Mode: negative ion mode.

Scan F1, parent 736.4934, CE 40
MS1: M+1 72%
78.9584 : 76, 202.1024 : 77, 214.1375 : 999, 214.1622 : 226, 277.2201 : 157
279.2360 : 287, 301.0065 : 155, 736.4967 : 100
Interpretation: The ion is C41H71NO8P-. A better scan would help confirm this. It comes off at 11.2 min.

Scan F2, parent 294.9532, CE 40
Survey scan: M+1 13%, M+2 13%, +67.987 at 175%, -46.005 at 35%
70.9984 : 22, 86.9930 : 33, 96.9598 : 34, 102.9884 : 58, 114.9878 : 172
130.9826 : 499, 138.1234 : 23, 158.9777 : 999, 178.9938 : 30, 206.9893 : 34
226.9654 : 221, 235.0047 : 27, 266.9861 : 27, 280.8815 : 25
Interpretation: Reads as inorganic or metal-containing ion. It comes off at 11.1 min.

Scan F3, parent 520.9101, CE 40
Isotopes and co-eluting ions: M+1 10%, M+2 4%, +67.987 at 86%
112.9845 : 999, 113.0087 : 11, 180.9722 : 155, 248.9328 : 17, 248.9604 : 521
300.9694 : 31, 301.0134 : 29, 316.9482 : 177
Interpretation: Reads as inorganic or metal-containing ion. It comes off at 11.2 min.

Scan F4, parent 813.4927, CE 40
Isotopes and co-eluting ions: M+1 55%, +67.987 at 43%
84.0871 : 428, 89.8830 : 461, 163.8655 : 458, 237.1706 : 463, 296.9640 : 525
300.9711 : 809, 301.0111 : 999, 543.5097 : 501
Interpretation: Ion formula probably C43H74O12P-. This ion alone may not settle the call. It comes off at 11.1 min.

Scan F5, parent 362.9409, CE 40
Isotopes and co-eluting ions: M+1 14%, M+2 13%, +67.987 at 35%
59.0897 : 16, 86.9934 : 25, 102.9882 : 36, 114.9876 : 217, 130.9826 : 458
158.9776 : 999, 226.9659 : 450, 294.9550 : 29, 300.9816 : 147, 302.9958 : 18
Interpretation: Reads as inorganic or metal-containing ion. It comes off at 11.2 min.

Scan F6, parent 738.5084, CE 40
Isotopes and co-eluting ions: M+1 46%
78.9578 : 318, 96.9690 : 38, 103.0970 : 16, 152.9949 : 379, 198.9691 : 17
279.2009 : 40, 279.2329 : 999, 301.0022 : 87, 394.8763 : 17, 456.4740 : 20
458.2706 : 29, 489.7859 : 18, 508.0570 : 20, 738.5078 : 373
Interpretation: Ion formula probably C39H74NNaO8P-. This ion alone may not settle the call. It comes off at 11.2 min.

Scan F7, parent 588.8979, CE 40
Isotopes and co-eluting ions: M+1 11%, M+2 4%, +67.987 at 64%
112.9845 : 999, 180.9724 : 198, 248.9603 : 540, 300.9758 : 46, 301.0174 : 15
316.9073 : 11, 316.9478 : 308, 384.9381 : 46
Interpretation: Reads as inorganic or metal-containing ion. It comes off at 11.2 min.

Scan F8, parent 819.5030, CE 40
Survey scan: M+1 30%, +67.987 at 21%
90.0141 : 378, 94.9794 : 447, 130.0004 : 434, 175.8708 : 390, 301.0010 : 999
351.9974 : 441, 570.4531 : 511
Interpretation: The ion is C42H76O13P-. A better scan would help confirm this. It comes off at 11.2 min.

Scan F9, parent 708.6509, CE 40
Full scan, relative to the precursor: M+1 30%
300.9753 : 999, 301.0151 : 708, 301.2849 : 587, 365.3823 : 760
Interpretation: Ion formula probably C44H86NO5-. It comes off at 11.2 min.

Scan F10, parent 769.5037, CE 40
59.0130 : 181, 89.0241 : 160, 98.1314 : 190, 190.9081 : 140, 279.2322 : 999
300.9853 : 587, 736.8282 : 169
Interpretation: Ion formula probably C42H74O10P-. The spectrum may be mixed. It comes off at 11.2 min.

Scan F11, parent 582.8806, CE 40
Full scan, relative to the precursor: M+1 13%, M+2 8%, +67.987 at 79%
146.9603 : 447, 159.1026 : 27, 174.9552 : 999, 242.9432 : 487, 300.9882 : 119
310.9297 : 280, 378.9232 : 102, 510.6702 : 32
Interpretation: Reads as inorganic or metal-containing ion. It comes off at 11.2 min.

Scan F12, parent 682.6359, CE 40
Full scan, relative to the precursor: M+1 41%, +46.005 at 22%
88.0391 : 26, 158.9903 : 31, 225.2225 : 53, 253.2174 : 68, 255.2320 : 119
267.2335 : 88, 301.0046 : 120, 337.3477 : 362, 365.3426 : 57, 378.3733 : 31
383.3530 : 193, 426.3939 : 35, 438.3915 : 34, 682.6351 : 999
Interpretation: The ion is C42H84NO5-. It comes off at 11.2 min.

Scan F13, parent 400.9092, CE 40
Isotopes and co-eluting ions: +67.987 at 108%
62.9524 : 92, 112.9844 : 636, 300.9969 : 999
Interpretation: Reads as inorganic or metal-containing ion. A better scan would help confirm this. It comes off at 11.1 min.

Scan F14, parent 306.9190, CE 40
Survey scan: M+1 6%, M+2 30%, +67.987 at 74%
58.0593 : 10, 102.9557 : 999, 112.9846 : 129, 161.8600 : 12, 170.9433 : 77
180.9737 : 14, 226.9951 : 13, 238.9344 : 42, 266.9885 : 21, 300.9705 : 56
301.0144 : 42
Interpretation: Reads as inorganic or metal-containing ion. It comes off at 11.1 min.

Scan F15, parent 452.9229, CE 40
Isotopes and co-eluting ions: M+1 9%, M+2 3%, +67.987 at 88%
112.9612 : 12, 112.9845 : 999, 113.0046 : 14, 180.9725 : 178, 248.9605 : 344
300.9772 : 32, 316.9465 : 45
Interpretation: Reads as inorganic or metal-containing ion. It comes off at 11.2 min.

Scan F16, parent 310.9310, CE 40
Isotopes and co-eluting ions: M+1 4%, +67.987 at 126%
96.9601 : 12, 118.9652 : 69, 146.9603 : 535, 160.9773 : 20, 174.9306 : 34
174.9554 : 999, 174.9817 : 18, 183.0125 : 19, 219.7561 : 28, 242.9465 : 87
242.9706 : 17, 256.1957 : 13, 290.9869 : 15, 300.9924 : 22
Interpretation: Reads as inorganic or metal-containing ion. It comes off at 11.2 min.

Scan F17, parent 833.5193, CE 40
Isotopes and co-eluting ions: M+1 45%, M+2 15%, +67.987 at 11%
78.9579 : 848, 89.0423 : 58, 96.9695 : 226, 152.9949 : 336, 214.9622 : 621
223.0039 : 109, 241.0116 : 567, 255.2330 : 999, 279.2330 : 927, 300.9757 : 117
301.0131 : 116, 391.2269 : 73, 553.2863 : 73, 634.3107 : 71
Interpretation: Ion formula probably C43H78O13P-. A better scan would help confirm this. It comes off at 11.2 min.

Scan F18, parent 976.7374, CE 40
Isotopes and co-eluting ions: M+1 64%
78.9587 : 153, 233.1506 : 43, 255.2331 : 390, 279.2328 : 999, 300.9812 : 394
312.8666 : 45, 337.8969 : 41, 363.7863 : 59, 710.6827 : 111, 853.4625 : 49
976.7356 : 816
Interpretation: Ion formula probably C57H103NO9P-. A better scan would help confirm this. It comes off at 11.1 min.

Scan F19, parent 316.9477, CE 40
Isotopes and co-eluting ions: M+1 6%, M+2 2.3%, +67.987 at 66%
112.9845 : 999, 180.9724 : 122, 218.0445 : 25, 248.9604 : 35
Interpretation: Likely salt cluster ion: C5HO6F6Na2-. It comes off at 11.2 min.

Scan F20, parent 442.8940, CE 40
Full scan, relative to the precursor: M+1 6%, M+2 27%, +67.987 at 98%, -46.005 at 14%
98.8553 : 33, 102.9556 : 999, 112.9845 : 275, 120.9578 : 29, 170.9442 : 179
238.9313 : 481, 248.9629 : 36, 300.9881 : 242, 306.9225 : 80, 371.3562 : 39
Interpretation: Reads as inorganic or metal-containing ion. It comes off at 11.2 min.

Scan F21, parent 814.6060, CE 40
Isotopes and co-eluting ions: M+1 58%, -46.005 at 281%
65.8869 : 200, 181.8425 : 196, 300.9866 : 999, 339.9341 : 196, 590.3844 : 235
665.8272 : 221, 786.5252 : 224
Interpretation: Ion formula probably C45H84NO11-. This ion alone may not settle the call. Some main peaks are unassigned, so the spectrum may be mixed. It comes off at 11.1 min.

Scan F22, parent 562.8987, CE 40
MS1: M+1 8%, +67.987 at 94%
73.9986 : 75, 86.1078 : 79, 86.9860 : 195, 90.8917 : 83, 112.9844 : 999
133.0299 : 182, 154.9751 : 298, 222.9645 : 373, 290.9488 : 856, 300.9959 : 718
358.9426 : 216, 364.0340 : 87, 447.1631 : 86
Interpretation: Reads as inorganic or metal-containing ion. It comes off at 11.2 min.

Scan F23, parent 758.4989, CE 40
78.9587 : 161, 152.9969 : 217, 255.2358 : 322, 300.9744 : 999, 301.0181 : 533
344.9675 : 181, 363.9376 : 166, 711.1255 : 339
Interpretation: Ion formula probably C40H73NO10P-. The spectrum may be mixed. It comes off at 11.1 min.

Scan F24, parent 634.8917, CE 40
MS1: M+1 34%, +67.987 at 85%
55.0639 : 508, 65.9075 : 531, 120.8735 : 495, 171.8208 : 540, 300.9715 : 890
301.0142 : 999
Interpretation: Reads as inorganic or metal-containing ion. It comes off at 11.1 min.

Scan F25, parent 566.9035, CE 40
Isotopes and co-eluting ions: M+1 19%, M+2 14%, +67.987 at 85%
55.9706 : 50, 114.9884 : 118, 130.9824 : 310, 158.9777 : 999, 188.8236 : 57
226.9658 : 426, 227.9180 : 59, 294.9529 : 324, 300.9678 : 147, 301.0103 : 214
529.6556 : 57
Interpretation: Reads as inorganic or metal-containing ion. It comes off at 11.2 min.

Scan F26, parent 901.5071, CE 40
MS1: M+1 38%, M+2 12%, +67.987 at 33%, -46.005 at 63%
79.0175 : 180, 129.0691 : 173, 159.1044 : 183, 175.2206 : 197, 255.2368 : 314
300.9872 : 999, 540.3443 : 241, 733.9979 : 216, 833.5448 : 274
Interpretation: Ion formula probably C46H78O15P-. This ion alone may not settle the call. Some main peaks are unassigned, so the spectrum may be mixed. It comes off at 11.2 min.

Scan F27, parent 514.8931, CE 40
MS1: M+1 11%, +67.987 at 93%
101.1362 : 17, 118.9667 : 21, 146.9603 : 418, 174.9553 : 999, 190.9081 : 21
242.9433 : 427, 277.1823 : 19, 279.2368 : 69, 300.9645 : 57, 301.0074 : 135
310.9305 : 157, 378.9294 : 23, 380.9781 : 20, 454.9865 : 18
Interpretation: Reads as inorganic or metal-containing ion. A better scan would help confirm this. It comes off at 11.2 min.

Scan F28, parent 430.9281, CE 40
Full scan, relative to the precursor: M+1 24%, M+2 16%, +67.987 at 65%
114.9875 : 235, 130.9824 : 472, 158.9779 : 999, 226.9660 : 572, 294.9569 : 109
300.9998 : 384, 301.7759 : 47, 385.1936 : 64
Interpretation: Reads as inorganic or metal-containing ion. It comes off at 11.2 min.

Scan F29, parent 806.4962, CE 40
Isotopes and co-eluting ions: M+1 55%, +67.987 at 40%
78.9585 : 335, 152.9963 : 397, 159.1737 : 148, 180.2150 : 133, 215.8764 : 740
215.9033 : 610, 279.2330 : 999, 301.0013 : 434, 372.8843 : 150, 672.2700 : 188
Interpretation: The ion is C42H74NNaO10P-. This ion alone may not settle the call. It comes off at 11.2 min.

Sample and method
Sample origin: Triticum aestivum
Instrument: Thermo Q Exactive HF-X Orbitrap
Preparation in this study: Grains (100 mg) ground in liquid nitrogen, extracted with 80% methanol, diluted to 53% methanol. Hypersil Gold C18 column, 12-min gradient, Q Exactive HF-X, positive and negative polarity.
Extract: 80% methanol
Material: grain
Method: negative polarity, C18
Strain: Zhoumai 22
This injection: cultivar: ZM22
Study: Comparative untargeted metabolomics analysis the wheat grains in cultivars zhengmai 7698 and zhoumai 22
